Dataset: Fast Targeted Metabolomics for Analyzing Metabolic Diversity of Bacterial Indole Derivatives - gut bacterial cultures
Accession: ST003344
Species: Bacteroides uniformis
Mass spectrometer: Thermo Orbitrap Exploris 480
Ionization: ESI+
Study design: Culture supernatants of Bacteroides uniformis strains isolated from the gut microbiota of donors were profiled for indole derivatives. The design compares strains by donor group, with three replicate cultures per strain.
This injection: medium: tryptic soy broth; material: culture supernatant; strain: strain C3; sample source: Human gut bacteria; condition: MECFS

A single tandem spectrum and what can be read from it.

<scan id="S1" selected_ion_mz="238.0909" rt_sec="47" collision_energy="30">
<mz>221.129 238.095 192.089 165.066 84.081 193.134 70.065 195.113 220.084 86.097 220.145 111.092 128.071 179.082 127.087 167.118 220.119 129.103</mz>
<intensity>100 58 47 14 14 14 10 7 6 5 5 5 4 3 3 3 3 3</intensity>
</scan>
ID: Ion C9H12N5O3+, likely [M+H]+ of C9H11N5O3; structure open.
